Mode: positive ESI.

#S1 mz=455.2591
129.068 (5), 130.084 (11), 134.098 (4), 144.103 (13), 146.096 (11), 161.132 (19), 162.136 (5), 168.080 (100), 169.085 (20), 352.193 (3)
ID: By mass alone: 161.132 C12H17+, 146.096 C10H12N+. Formula: undetermined. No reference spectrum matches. RT 7.2 min.

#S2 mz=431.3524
128.953 (5), 151.076 (100, C9H11O2+), 152.078 (9), 165.092 (6), 177.092 (6), 191.106 (8, C12H15O2+), 205.121 (6), 217.122 (5, C14H17O2+), 231.138 (5, C15H19O2+), 431.351 (6, C28H47O3+ (precursor))
ID: C28H47O3+; most likely C28H46O3 as [M+H]+. No structure assigned. RT 7.4 min.
Chance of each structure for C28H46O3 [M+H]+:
- Cc1c(O)cc2c(c1C)OC(C)(C(=O)CCC(C)CCCC(C)CCCC(C)C)CC2 (in silico): 0.08
- Cc1c(O)cc2c(c1C)OC(C)(CCCC(C)CCCC(C)CCCC(C)C)CC2=O: 0.04
- not listed: 0.88

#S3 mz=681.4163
89.059 (3, C4H9O2+), 679.441 (2), 681.420 (100, C35H62NaO11+ (precursor))
ID: C35H62NaO11+; most likely C35H62O11 as [M+Na]+. No structure assigned. Another ion of the same compound would help confirm this. RT 7.4 min.

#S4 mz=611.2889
171.068 (15, C8H12ClN2+), 180.080 (5, C13H10N+), 192.080 (19, C14H10N+), 206.088 (5), 207.091 (100, C14H11N2+), 208.094 (16), 235.098 (9, C14H11N4+), 357.275 (7, C20H33N6+), 377.152 (15), 609.397 (5)
ID: C35H40ClN6O2+; most likely C35H39ClN6O2 as [M+H]+. No structure assigned. RT 7.4 min.

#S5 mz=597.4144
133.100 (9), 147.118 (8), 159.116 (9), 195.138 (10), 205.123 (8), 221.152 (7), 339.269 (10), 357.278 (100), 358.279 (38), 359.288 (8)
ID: By mass alone: 159.116 C12H15+. Formula: undetermined. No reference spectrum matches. RT 7.6 min.

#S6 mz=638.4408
158.081 (9, C7H12NO3+), 161.130 (14), 189.164 (9, C14H21+), 201.164 (23, C15H21+), 215.179 (13, C16H23+), 252.159 (9, C14H22NO3+), 321.258 (16), 339.268 (33, C24H35O+), 414.300 (100, C26H40NO3+), 415.303 (27)
ID: C39H60NO6+; most likely C39H59NO6 as [M+H]+. No structure assigned. RT 8.0 min.
Chance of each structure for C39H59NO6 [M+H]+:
- CC(C)Cc1ccc(C(C)C(=O)OC2CCC3(C)C(C2)CC(O)C2C3CCC3(C)C(C(C)CCC(=O)NCC(=O)O)CCC23)cc1 (in silico): 0.14
- CC(C)Cc1ccc(C(C)C(=O)OC2CC3CC(O)CCC3(C)C3CCC4(C)C(C(C)CCC(=O)NCC(=O)O)CCC4C23)cc1 (in silico): 0.04
- not listed: 0.82

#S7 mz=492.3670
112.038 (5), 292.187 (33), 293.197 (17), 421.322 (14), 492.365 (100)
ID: C27H51NNaO5+; most likely C27H51NO5 as [M+Na]+. No structure assigned. RT 8.5 min.

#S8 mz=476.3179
80.946 (3), 184.892 (7), 194.028 (13), 195.027 (4), 196.024 (3), 307.114 (4), 363.174 (4), 458.309 (100, C28H44NO2S+ (loss of H2O)), 459.313 (35), 460.321 (13)
ID: Tentative composition C28H46NO3S+. RT 8.6 min.

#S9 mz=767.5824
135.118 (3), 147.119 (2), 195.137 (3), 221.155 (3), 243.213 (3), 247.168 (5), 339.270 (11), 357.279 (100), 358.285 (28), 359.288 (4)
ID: The ion is C48H79O7+. RT 8.8 min.

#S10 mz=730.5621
309.257 (56, C23H33+), 310.262 (18), 337.253 (47, C24H33O+), 338.260 (19, C24H34O+•), 355.263 (95, C24H35O2+), 356.264 (27), 412.287 (22), 414.299 (17, C26H40NO3+), 430.296 (100), 431.300 (30)
ID: C44H76NO7+; most likely C44H75NO7 as [M+H]+. No structure assigned. RT 8.8 min.
Chance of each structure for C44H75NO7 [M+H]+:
- CCCCCCC(O)CCCCCCCCCCC(=O)OC1CCC2(C)C(CCC3C2CC(=O)C2(C)C(C(C)CCC(=O)NCC(=O)O)CCC32)C1 (in silico): 0.22
- not listed: 0.78

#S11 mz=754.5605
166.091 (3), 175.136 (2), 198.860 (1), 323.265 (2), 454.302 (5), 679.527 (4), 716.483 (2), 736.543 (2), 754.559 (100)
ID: Tentative composition C44H77NNaO7+. Another ion of the same compound would help confirm this. RT 9.0 min.

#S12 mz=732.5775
135.116 (3), 201.164 (5, C15H21+), 215.179 (6, C16H23+), 229.158 (4, C16H21O+), 321.259 (8), 339.267 (24, C24H35O+), 340.270 (6), 414.300 (100, C26H40NO3+), 415.303 (29), 416.310 (4)
ID: C44H78NO7+; most likely C44H77NO7 as [M+H]+. No structure assigned. RT 9.1 min.
Chance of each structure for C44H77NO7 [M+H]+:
- CCCCCCC(O)CCCCCCCCCCC(=O)OC1CCC2(C)C(CCC3C2CC(O)C2(C)C(C(C)CCC(=O)NCC(=O)O)CCC32)C1 (in silico): 0.16
- not listed: 0.84

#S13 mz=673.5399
145.101 (12, C11H13+), 227.144 (21), 245.156 (10), 309.257 (43, C23H33+), 337.254 (36), 338.256 (12), 355.263 (100, C24H35O2+), 356.267 (27), 357.280 (16), 670.415 (14)
ID: [M+H]+ of C42H72O6; probably CCCCCCCCC=CCCCCCCCC(=O)OC1CCC2(C)C(C1)CC(O)C1C2CC(O)C2(C)C(C(C)CCC(=O)O)CCC12 or a near isomer. This scan alone may not settle the call. RT 9.4 min.

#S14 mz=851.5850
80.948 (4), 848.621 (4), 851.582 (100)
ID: The ion is C46H84NaO12+. Another ion of the same compound would help confirm this. RT 9.4 min.

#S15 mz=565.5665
281.296 (15), 282.279 (89, C18H36NO+), 283.283 (15), 299.305 (20, C18H39N2O+), 309.327 (15), 310.311 (100, C20H40NO+), 311.314 (23), 327.336 (23, C20H43N2O+), 328.341 (4), 565.573 (7)
ID: [M+H]+ of C36H72N2O2; probably N-[2-(hexadecanoylamino)ethyl]octadecanamide, CCCCCCCCCCCCCCCCCC(=O)NCCNC(=O)CCCCCCCCCCCCCCC or a near isomer. RT 9.4 min.
Chance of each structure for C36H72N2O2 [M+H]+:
- N-[2-(hexadecanoylamino)ethyl]octadecanamide, CCCCCCCCCCCCCCCCCC(=O)NCCNC(=O)CCCCCCCCCCCCCCC: 0.73
- not listed: 0.27

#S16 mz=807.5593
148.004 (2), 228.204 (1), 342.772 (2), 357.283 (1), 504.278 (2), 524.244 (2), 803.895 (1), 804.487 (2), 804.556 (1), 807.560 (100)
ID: The ion is C44H80NaO11+. Another ion of the same compound would help confirm this. RT 9.4 min.

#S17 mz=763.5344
227.200 (2, C14H27O2+), 228.200 (1), 587.568 (1), 597.448 (1, C36H62NaO5+), 702.465 (1), 760.537 (1), 763.532 (100, C42H76NaO10+ (precursor))
ID: [M+Na]+ of C42H76O10; a weak lead is CCCCCCCCCCCC(=O)OCCOCCOCCOCCOCCOCCOCCOCCOc1ccc(CCCCCCCC)cc1 or something close to it. Another ion of the same compound would help confirm this. RT 9.5 min.

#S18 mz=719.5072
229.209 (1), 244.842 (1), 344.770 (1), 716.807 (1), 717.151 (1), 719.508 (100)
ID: The ion is C40H72NaO9+. Another ion of the same compound would help confirm this. RT 9.5 min.

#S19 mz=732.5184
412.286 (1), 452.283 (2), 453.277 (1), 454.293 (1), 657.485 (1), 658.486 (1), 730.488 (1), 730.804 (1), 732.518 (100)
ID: Tentative composition C44H71NNaO6+. This scan alone may not settle the call. RT 9.6 min.

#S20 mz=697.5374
201.162 (5), 229.196 (2, C17H25+), 243.172 (3, C15H24NaO+), 321.256 (5, C24H33+), 323.255 (15, C18H36NaO3+), 339.268 (10, C24H35O+), 413.284 (3), 414.300 (23), 415.302 (13, C21H44NaO6+), 697.537 (100, C42H74NaO6+ (precursor))
ID: C42H74NaO6+; most likely C42H74O6 as [M+Na]+. No structure assigned. This scan alone may not settle the call. RT 9.6 min.
Chance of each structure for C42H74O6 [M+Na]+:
- CCCCCCC(O)CCCCCCCCCCC(=O)OC1CCC2(C)C(CCC3C2CC(O)C2(C)C(C(C)CCC(=O)O)CCC32)C1 (in silico): 0.10
- CCCCCCC(O)CCCCCCCCCCC(=O)OC1CCC2(C)C(C1)CC(O)C1C2CCC2(C)C(C(C)CCC(=O)O)CCC12 (in silico): 0.03
- not listed: 0.87

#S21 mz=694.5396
158.081 (19, C7H12NO3+), 201.165 (9), 215.178 (12), 243.213 (8), 321.260 (13), 339.267 (29, C24H35O+), 340.270 (7), 414.301 (100, C26H40NO3+), 415.303 (34), 416.304 (6)
ID: Tentative composition C44H72NO5+. Another ion of the same compound would help confirm this. RT 9.6 min.

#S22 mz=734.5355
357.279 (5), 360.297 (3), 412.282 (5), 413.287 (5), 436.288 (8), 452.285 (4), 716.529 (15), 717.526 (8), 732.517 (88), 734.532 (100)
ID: Tentative composition C44H73NNaO6+. This scan alone may not settle the call. RT 9.6 min.

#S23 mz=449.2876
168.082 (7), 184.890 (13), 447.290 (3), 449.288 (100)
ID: The ion is C24H42NaO6+. Another ion of the same compound would help confirm this. RT 9.6 min.

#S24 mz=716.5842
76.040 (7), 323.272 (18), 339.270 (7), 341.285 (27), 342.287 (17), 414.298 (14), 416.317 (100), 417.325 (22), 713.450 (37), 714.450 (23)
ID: Tentative composition C44H78NO6+. RT 9.7 min.

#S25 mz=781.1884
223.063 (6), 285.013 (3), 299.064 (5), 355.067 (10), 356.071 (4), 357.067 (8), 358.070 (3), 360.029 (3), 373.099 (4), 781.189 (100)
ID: Reads as siloxane background ion. RT 9.7 min.

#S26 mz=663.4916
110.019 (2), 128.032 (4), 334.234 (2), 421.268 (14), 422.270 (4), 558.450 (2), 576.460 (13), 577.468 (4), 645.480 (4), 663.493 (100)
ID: The ion is C36H68N2NaO7+. RT 9.8 min.

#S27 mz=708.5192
145.100 (7, C11H13+), 149.133 (5, C11H17+), 245.153 (6, C16H21O2+), 309.258 (29, C23H33+), 337.253 (20), 355.262 (27, C24H35O2+), 356.267 (4), 412.284 (7, C26H38NO3+), 430.292 (15, C24H41NNaO4+), 708.517 (100, C42H71NNaO6+ (precursor))
ID: C42H71NNaO6+; most likely C42H71NO6 as [M+Na]+. No structure assigned. Another ion of the same compound would help confirm this. RT 10.0 min.

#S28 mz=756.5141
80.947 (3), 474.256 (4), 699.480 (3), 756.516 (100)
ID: Tentative composition C39H76NNaO9P+. RT 10.0 min.

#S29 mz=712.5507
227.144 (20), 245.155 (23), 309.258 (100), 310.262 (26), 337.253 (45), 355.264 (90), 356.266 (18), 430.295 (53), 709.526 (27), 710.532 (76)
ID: C44H74NO6+; most likely C44H73NO6 as [M+H]+. No structure assigned. RT 10.0 min.

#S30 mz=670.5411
135.114 (8), 158.083 (14), 201.165 (11), 215.178 (11), 229.191 (7), 284.815 (6), 321.260 (23), 339.268 (27, C24H35O+), 414.299 (100, C26H40NO3+), 415.304 (42)
ID: C42H72NO5+; most likely C42H73NO6 as [M+H-H2O]+. No structure assigned. This scan alone may not settle the call. RT 10.0 min.
Chance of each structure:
- CCCCCCCCCCCCCCCC(=O)OC1CCC2(C)C(CCC3C2CC(O)C2(C)C(C(C)CCC(=O)NCC(=O)O)CCC32)C1 as [M+H-H2O]+: 0.36
- CCCCCCC=CCCCCCCCC(=O)OC1CCC2(C)C(CCC3C2CCC2(C)C(C(C)CCC(=O)NCC(=O)O)CCC32)C1 as [M+H]+: 0.03
- not listed: 0.61

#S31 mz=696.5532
158.082 (11, C7H12NO3+), 201.163 (11, C15H21+), 215.178 (14, C16H23+), 229.156 (8), 229.197 (9), 321.258 (16, C24H33+), 339.269 (29), 340.274 (8), 414.301 (100, C26H40NO3+), 415.305 (34)
ID: Tentative composition C44H74NO5+. RT 10.0 min.

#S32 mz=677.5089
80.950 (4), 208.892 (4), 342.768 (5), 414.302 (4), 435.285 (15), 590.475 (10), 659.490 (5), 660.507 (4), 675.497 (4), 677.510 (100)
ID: The ion is C37H70N2NaO7+. This scan alone may not settle the call. RT 10.0 min.

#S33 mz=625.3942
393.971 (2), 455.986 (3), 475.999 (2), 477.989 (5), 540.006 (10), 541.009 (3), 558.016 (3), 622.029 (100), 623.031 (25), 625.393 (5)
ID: Tentative composition C34H57O10+. This spectrum alone may not be enough to confirm it. Much of the strong signal is not assigned to this ion. RT 10.1 min.

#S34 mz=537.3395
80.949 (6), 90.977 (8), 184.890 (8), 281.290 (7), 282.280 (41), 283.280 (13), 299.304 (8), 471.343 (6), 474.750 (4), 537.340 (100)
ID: Tentative composition C28H50NaO8+. Another ion of the same compound would help confirm this. RT 10.1 min.

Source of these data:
Organism or sample type: Homo sapiens
MS platform: maXis
Study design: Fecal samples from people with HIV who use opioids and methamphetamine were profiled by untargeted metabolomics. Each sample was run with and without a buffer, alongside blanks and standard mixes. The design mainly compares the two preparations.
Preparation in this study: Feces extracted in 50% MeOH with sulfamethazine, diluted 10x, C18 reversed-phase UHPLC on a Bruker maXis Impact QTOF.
Extract: 50% methanol
Clinical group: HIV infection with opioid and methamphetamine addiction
Material: feces
Method: C18 RP-UHPLC, Bruker maXis Impact
Treatment: with buffer
Study: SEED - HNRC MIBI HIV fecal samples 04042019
Tags: CMI, SEED, HIV, fecal, Human
